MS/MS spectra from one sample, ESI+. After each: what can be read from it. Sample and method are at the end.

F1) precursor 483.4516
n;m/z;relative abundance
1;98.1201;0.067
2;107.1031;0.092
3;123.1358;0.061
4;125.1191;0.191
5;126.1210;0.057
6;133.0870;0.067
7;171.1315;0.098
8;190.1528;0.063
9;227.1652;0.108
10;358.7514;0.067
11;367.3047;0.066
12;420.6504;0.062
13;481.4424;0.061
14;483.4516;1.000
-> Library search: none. No confident formula. tR 8.1 min.

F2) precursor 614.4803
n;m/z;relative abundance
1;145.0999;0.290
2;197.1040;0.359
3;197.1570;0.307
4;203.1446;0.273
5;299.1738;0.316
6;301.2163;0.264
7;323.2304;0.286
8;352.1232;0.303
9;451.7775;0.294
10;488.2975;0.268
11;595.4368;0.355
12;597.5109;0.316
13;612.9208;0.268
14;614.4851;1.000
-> Best ion formula, uncertain: C31H68NO10+. This scan alone may not settle the call. Some main peaks are unassigned, so the spectrum may be mixed. tR 6.7 min.

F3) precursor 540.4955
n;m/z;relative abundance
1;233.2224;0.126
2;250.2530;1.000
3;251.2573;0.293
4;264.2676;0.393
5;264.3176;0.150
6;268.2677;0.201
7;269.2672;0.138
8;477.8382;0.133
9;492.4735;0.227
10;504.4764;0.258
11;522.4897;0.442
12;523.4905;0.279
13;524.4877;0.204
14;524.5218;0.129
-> Best ion formula, uncertain: C33H66NO4+. Estimated probability 0.81. tR 9.7 min.
Peak formulas, by exact mass: 250.2530: C17H32N+ | 264.2676: C18H34N+ | 492.4735: C32H62NO2+ | 504.4764: C33H62NO2+ | 522.4897: C33H64NO3+

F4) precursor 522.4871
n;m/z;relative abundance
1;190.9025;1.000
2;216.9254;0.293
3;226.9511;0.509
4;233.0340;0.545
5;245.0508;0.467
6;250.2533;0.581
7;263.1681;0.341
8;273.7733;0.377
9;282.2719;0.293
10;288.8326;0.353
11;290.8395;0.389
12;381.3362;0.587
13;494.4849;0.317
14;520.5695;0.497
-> Best ion formula, uncertain: C33H64NO3+. Some main peaks are unassigned, so the spectrum may be mixed. tR 9.8 min.

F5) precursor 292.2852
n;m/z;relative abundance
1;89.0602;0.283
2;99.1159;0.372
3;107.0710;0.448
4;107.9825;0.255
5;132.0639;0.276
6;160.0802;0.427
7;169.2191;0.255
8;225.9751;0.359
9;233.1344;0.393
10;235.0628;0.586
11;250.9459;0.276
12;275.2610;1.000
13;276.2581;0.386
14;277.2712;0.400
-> The ion is C16H38NO3+. This scan alone may not settle the call. tR 6.9 min.

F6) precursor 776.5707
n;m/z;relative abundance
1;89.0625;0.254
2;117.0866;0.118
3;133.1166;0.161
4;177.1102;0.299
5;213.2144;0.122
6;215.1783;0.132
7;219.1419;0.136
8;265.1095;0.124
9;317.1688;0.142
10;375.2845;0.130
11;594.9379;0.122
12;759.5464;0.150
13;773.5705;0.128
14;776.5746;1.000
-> Best ion formula, uncertain: C38H82NO14+. The call may need more than this one scan. Some main peaks are unassigned, so the spectrum may be mixed. tR 6.8 min.

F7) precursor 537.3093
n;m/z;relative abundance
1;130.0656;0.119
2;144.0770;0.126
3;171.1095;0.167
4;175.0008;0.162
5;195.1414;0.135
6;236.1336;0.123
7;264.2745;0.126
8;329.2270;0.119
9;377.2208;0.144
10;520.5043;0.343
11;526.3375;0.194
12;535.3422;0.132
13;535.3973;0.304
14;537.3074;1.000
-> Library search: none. No confident formula. Small ions: 130.0656 C9H8N+. tR 8.5 min.

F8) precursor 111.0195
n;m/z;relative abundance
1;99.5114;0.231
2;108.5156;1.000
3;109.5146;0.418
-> Best ion formula, uncertain: C2H8O3P+. This scan alone may not settle the call. Some main peaks are unassigned, so the spectrum may be mixed. tR 8.1 min.

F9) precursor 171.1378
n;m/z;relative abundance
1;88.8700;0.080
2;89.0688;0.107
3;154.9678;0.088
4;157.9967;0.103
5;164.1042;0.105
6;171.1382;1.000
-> Likely formula C10H18O2 ([M+H]+, ion C10H19O2+). tR 7.7 min.

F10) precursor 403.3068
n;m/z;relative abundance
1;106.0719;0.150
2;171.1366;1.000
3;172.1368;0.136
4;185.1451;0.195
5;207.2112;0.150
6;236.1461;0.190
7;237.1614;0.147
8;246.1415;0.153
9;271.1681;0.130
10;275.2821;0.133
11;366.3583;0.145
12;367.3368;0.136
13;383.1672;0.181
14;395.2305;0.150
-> The ion is C22H43O6+. This scan alone may not settle the call. Some main peaks are unassigned, so the spectrum may be mixed. tR 7.7 min.

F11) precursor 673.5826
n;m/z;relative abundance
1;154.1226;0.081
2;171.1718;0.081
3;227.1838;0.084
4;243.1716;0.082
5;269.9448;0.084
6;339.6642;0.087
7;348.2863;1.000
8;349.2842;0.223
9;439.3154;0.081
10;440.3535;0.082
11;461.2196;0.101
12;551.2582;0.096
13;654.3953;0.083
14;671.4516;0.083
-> Best ion formula, uncertain: C40H78N2NaO4+. This ion alone may not settle the call. Estimated probability 0.69. tR 7.2 min.
Peak formulas, by exact mass: 154.1226: C9H16NO+ | 348.2863: C20H39NNaO2+

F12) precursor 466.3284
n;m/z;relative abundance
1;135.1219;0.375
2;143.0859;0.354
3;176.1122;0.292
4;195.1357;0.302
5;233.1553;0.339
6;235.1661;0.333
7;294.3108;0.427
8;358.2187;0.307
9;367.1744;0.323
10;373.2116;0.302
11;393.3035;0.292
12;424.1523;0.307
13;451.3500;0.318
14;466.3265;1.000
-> Best ion formula, uncertain: C23H49NO6P+. This scan alone may not settle the call. tR 6.8 min.

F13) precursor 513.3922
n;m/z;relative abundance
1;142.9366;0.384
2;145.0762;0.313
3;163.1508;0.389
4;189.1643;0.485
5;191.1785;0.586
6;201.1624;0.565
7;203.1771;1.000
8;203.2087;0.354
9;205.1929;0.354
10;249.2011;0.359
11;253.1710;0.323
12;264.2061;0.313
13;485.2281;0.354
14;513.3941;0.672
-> The ion is C33H53O4+. Some main peaks are unassigned, so the spectrum may be mixed. tR 9.4 min.

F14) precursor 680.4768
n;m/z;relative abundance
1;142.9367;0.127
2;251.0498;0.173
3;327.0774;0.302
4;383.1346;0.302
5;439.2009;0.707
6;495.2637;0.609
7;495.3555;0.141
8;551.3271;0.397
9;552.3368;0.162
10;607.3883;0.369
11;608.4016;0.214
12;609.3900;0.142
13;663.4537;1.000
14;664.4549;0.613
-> Likely Tris(2,4-di-tert-butylphenyl)phosphate, CC(C)(C)c1ccc(OP(=O)(Oc2ccc(C(C)(C)C)cc2C(C)(C)C)Oc2ccc(C(C)(C)C)cc2C(C)(C)C)c(C(C)(C)C)c1 (C42H63O4P, [M+NH4]+). Likely class: Organic phosphoric acids and derivatives. Estimated probability 0.78. tR 9.2 min.
Peak formulas, by exact mass: 327.0774: C18H16O4P+ | 439.2009: C26H32O4P+ | 495.2637: C30H40O4P+ | 495.3555: C29H52O4P+ | 551.3271: C34H48O4P+ | 552.3368: C34H49O4P+• | 607.3883: C38H56O4P+ | 608.4016: C38H57O4P+• | 609.3900: C37H56NO4P+• | 663.4537: C42H64O4P+
Structure candidates for C42H63O4P [M+NH4]+, most likely first: Tris(2,4-di-tert-butylphenyl)phosphate, CC(C)(C)c1ccc(OP(=O)(Oc2ccc(C(C)(C)C)cc2C(C)(C)C)Oc2ccc(C(C)(C)C)cc2C(C)(C)C)c(C(C)(C)C)c1, p=78% | other, p=22%

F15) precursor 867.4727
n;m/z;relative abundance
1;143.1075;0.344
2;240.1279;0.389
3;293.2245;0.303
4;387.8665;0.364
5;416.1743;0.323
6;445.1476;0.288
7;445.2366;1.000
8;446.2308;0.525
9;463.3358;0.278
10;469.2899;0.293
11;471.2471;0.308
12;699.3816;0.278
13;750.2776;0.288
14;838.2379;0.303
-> Best ion formula, uncertain: C40H78NaO14P2+. This ion alone may not settle the call. Estimated probability 0.68. tR 7.0 min.
Peak formulas, by exact mass: 143.1075: C8H15O2+

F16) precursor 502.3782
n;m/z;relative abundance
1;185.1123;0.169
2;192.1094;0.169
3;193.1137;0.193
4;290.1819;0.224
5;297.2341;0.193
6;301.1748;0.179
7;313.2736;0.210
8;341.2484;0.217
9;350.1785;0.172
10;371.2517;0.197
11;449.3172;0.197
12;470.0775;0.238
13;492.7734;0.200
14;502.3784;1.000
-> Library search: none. No confident formula. tR 7.6 min.

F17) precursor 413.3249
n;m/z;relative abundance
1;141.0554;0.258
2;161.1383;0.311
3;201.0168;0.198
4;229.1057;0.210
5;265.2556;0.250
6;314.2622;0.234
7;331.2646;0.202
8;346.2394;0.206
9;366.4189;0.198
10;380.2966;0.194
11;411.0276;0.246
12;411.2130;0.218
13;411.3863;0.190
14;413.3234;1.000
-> Best ion formula, uncertain: C22H46NaO5+. This ion alone may not settle the call. Some main peaks are unassigned, so the spectrum may be mixed. tR 7.6 min.

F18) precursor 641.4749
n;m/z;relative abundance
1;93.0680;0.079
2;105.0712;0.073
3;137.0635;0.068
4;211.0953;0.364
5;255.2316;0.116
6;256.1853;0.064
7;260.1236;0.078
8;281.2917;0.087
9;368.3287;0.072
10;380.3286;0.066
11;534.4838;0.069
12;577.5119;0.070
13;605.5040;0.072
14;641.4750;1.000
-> Best ion formula, uncertain: C40H65O6+. tR 9.2 min.

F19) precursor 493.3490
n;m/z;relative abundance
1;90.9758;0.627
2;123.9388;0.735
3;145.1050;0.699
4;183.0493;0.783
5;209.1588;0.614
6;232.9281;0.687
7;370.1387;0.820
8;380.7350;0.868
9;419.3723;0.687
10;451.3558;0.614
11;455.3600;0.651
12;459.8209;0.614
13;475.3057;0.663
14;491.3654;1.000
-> Best ion formula, uncertain: C27H50NaO6+. This scan alone may not settle the call. Some main peaks are unassigned, so the spectrum may be mixed. tR 9.3 min.

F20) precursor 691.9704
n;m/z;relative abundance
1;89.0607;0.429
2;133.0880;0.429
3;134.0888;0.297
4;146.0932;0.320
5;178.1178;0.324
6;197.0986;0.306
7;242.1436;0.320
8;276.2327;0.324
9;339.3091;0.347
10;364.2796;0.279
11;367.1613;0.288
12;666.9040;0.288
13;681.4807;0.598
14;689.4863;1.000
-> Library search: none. No confident formula. Small ions: 89.0607 C4H9O2+. tR 7.9 min.

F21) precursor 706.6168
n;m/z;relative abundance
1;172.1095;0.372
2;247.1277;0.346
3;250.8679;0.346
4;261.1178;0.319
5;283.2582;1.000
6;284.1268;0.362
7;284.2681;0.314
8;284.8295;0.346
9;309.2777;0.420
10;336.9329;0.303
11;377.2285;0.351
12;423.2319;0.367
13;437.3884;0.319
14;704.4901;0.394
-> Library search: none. No confident formula. tR 9.7 min.

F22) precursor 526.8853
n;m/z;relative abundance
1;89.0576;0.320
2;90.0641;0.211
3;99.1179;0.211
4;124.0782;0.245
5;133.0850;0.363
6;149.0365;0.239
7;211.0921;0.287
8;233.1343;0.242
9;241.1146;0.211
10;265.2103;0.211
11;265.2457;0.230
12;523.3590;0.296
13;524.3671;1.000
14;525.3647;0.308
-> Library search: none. No confident formula. Small ions: 99.1179 C7H15+. tR 8.0 min.

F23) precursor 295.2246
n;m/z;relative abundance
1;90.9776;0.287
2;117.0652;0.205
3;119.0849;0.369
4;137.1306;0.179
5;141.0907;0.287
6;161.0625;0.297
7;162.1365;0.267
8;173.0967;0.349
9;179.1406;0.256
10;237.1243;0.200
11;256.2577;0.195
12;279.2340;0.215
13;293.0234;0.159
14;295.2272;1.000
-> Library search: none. No confident formula. Small ions: 119.0849 C9H11+. tR 7.2 min.

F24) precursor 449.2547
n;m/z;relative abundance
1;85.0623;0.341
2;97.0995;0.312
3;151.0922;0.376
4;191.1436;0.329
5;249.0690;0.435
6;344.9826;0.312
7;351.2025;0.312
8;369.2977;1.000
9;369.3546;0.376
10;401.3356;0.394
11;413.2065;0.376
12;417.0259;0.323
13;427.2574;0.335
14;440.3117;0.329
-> Best ion formula, uncertain: C20H42NaO7S+. This scan alone may not settle the call. Some main peaks are unassigned, so the spectrum may be mixed. tR 7.1 min.

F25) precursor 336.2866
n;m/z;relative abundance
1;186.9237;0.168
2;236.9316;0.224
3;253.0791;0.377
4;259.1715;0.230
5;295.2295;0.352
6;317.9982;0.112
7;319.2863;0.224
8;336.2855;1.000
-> The ion is C19H39NNaO2+. This ion alone may not settle the call. tR 7.4 min.

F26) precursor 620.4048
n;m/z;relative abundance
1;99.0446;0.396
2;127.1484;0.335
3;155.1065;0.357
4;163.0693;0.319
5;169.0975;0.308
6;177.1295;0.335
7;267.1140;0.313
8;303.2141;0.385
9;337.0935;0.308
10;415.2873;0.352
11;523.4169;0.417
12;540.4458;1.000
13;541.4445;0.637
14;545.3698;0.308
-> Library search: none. No confident formula. Neutral losses: C2H5NO2 to 545.3698, SO3 to 540.4458. Small ions: 127.1484 C9H19+, 99.0446 C5H7O2+. tR 7.2 min.

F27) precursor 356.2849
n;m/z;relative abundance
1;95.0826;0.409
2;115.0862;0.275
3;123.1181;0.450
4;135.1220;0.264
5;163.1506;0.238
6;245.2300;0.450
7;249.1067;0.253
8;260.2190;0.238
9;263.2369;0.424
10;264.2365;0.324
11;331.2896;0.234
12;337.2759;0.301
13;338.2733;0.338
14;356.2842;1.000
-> Best ion formula, uncertain: C21H39O4+. What was isolated is the M+1 isotope of that ion. tR 7.1 min.

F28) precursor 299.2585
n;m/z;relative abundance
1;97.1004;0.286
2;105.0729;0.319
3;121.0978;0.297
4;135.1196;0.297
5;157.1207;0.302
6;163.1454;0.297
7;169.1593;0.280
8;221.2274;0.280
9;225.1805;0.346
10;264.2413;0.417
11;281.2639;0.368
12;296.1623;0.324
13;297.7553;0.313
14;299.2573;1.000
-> Best ion formula, uncertain: C18H35O3+. Some main peaks are unassigned, so the spectrum may be mixed. tR 6.8 min.

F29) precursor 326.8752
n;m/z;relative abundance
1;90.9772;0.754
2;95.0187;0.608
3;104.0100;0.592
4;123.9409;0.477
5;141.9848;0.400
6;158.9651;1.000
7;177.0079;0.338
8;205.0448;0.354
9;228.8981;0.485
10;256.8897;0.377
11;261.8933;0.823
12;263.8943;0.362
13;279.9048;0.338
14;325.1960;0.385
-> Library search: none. No confident formula. Neutral losses: H3PO4 to 228.8981. tR 9.5 min.

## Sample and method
Source given for the study: Homo sapiens
MS platform: maXis
Study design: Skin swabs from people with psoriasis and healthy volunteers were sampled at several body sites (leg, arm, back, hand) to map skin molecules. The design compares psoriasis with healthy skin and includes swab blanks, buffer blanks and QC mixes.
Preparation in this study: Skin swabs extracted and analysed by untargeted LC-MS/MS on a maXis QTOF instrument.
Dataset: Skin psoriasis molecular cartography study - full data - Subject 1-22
